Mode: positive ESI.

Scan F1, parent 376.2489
376.250[1.00] [C22H34NO4+ (precursor)]
272.201[0.20] [C18H26NO+ loss of C4H8O3]
290.212[0.12] [C18H28NO2+ loss of C4H6O2]
87.044[0.06] [C4H7O2+]
215.974[0.05]
107.000[0.05]
206.780[0.05]
204.249[0.05]
374.180[0.04]
269.837[0.04]
-> Ion formula probably C22H34NO4+. RT = 4.1 min

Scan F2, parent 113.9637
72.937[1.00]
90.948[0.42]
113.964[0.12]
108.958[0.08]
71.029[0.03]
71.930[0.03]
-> Probably not a sample metabolite as such: iron adduct ion, FeC2H4NO+. RT = 3.8 min

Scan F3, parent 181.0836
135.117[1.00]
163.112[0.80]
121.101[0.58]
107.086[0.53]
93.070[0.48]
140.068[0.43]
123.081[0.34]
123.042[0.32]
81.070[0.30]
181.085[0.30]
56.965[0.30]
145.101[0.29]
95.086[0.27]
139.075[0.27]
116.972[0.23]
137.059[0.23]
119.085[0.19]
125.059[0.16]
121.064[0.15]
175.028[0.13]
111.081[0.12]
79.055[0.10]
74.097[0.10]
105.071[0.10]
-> Ion formula probably C8H14NaO3+. The call may need more than this one scan. RT = 4.3 min

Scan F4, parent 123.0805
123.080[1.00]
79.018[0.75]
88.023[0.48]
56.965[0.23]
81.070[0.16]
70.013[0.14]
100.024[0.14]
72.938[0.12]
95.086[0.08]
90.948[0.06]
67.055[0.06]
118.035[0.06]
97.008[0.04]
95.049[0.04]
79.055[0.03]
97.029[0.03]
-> C8H11O+; most likely C8H10O as [M+H]+. No structure assigned. RT = 4.2 min

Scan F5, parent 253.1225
107.049[1.00] [C7H7O+ loss of C10H10O]
212.083[0.51] [C14H12O2+•]
159.081[0.17] [C11H11O+ loss of C6H6O]
133.065[0.17] [C9H9O+ loss of C8H8O]
121.065[0.11] [C8H9O+ loss of C9H8O]
211.075[0.10] [C14H11O2+ loss of C3H6]
195.081[0.08] [C14H11O+ loss of C3H6O]
119.049[0.07] [C8H7O+ loss of C9H10O]
145.065[0.06] [C10H9O+ loss of C7H8O]
131.086[0.05] [C10H11+ loss of C7H6O2]
253.122[0.05] [C17H17O2+ (precursor)]
213.086[0.05]
131.049[0.04] [C9H7O+ loss of C8H10O]
108.053[0.04]
225.091[0.04]
105.070[0.04]
194.072[0.03]
91.054[0.03]
-> C17H17O2+; most likely C17H16O2 as [M+H]+. No structure assigned. RT = 4.4 min.
Structure candidates for C17H16O2 [M+H]+, most likely first: 4-[(1Z)-2-(4-hydroxyphenyl)penta-1,4-dienyl]phenol, C=CCC(=Cc1ccc(O)cc1)c1ccc(O)cc1: 0.04 | C=CCc1cc(C=Cc2ccc(O)cc2)ccc1O (in silico): 0.04 | C=CCc1ccc(O)c(C=Cc2ccc(O)cc2)c1 (in silico): 0.03 | other: 0.89

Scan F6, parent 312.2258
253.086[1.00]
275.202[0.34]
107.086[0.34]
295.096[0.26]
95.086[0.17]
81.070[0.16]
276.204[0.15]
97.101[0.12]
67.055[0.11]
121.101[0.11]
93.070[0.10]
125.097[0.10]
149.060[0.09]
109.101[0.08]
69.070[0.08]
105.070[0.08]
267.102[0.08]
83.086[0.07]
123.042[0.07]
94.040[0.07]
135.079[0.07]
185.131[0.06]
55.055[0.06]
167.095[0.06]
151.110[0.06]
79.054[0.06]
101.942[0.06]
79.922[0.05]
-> Ion formula probably C18H31O4+. The selected precursor is its M+1 isotope peak. RT = 4.4 min

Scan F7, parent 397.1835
209.078[1.00] [C9H14NaO4+ loss of C9H16O4]
123.042[0.86] [C5H8NaO2+]
209.114[0.43] [C10H18NaO3+ loss of C8H12O5]
-> Ion formula probably C18H30NaO8+. RT = 3.8 min.
Structure candidates for C18H30O8 [M+Na]+, most likely first: tetraethyl hexane-1,1,6,6-tetracarboxylate, CCOC(=O)C(CCCCC(C(=O)OCC)C(=O)OCC)C(=O)OCC: 0.27 | tetraethyl 2-propan-2-ylpropane-1,1,3,3-tetracarboxylate, CCOC(=O)C(C(=O)OCC)C(C(C)C)C(C(=O)OCC)C(=O)OCC: 0.04 | other: 0.69

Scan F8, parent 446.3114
160.097[1.00] [C7H14NO3+]
142.086[0.25] [C7H12NO2+]
446.312[0.22] [C23H44NO7+ (precursor)]
136.062[0.20]
302.196[0.17] [C15H28NO5+ loss of C8H16O2]
230.175[0.17] [C12H24NO3+]
260.185[0.17] [C13H26NO4+ loss of C10H18O3]
60.045[0.11] [C2H6NO+]
101.060[0.10] [C5H9O2+]
332.208[0.08] [C16H30NO6+ loss of C7H14O]
212.164[0.07] [C12H22NO2+]
140.070[0.06] [C7H10NO2+]
89.060[0.05] [C4H9O2+]
161.101[0.05]
247.154[0.04] [C12H23O5+ loss of C11H21NO2]
83.942[0.04]
112.076[0.04] [C6H10NO+]
59.997[0.04]
55.987[0.04]
-> Ion formula probably C23H44NO7+. RT = 3.9 min.
Structure candidates for C23H43NO7 [M+H]+, most likely first: CCC1CCC(C)C(OC2C(C)CC(C)C(OC3OCC(C)(O)C(NC)C3O)C2O)O1: 0.33 | other: 0.67

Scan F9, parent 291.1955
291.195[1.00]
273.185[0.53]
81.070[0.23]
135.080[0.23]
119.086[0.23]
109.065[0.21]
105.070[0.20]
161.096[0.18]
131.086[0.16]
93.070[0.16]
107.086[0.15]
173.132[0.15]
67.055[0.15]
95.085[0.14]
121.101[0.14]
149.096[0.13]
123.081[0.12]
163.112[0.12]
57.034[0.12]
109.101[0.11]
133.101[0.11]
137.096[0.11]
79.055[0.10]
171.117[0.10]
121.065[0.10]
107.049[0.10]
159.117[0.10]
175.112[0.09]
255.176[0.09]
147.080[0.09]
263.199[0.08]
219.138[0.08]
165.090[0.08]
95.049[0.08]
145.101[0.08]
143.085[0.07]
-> Precursor loses H2O to 273.185. Fragments with one fitting formula: 173.132 C13H17+, 171.117 C13H15+, 163.112 C11H15O+, 159.117 C12H15+, 149.096 C10H13O+, 145.101 C11H13+, 137.096 C9H13O+, 135.080 C9H11O+, 131.086 C10H11+, 123.081 C8H11O+, 121.101 C9H13+, 121.065 C8H9O+, 119.086 C9H11+, 109.101 C8H13+, 109.065 C7H9O+, 107.086 C8H11+, 107.049 C7H7O+, 105.070 C8H9+, 95.085 C7H11+, 95.049 C6H7O+, 93.070 C7H9+, 81.070 C6H9+, 79.055 C6H7+, 67.055 C5H7+. Formula: undetermined. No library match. RT = 4.4 min

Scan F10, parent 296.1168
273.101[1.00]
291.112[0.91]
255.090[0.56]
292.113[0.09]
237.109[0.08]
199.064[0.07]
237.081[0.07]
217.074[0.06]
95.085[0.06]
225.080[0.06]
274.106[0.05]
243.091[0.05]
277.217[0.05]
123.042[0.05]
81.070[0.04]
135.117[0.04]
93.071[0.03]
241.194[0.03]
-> Ion formula probably C11H22NO6S+. The call may need more than this one scan. Some main peaks are unassigned, so the spectrum may be mixed. RT = 4.1 min

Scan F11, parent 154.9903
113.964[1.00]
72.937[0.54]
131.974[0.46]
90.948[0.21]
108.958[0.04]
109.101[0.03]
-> Likely inorganic or metal-containing ion. RT = 3.9 min

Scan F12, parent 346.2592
60.045[1.00] [C2H6NO+]
346.261[0.17] [C18H36NO5+ (precursor)]
160.134[0.13] [C8H18NO2+ loss of C10H18O3]
173.118[0.12] [C9H17O3+ loss of C9H19NO2]
211.132[0.06]
232.155[0.06] [C11H22NO4+ loss of C7H14O]
196.134[0.06]
142.123[0.05] [C8H16NO+]
99.081[0.04]
95.086[0.03]
293.211[0.03]
139.112[0.03]
-> Ion formula probably C18H36NO5+. This scan alone may not settle the call. RT = 3.8 min

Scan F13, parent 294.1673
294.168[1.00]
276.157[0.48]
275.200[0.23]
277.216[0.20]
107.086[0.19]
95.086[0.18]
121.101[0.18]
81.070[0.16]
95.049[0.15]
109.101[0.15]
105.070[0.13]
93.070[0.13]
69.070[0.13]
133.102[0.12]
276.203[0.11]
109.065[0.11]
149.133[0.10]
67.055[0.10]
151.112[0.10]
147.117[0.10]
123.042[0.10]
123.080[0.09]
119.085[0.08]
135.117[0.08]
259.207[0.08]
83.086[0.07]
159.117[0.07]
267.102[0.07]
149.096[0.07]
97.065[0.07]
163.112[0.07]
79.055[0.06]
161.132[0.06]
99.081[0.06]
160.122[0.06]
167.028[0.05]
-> Precursor loses H2O to 276.157. Fragments with one fitting formula: 149.133 C11H17+, 135.117 C10H15+, 123.080 C8H11O+, 121.101 C9H13+, 109.101 C8H13+, 109.065 C7H9O+, 107.086 C8H11+, 99.081 C6H11O+, 97.065 C6H9O+, 95.086 C7H11+, 95.049 C6H7O+, 93.070 C7H9+, 83.086 C6H11+, 81.070 C6H9+, 79.055 C6H7+, 69.070 C5H9+, 67.055 C5H7+. Formula: undetermined. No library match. RT = 3.8 min

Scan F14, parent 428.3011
118.086[1.00] [C5H12NO2+]
144.102[0.65] [C7H14NO2+]
428.302[0.32] [C23H42NO6+ (precursor)]
356.242[0.29]
126.091[0.20] [C7H12NO+]
242.175[0.15] [C13H24NO3+ loss of C10H18O3]
98.096[0.08] [C6H12N+]
338.232[0.07] [C19H32NO4+ loss of C4H10O2]
101.060[0.06] [C5H9O2+]
322.862[0.04]
133.102[0.04] [C10H13+]
110.940[0.04]
84.081[0.03]
123.041[0.03]
130.029[0.03]
-> Ion formula probably C23H42NO6+. This scan alone may not settle the call. RT = 4.0 min

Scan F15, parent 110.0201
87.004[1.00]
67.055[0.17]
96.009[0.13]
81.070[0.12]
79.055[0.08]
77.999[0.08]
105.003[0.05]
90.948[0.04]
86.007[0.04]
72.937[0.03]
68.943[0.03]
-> Formula: undetermined. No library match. RT = 4.3 min

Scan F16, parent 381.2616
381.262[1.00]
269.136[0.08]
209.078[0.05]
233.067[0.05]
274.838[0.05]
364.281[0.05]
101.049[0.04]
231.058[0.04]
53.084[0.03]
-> Ion formula probably C20H38NaO5+. This scan alone may not settle the call. RT = 4.4 min

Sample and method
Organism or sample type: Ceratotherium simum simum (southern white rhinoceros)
MS platform: Q Exactive
Sample: extract: methanol-water (1:1); material: feces; health: healthy; method: C18 reverse phase, positive ESI, Q Exactive; setting: zoo; sex: female; latitude and longitude as deposited: 32.88 N, 117.23 W
Title: SD Zoo - Rhino fecal samples 2019
MassIVE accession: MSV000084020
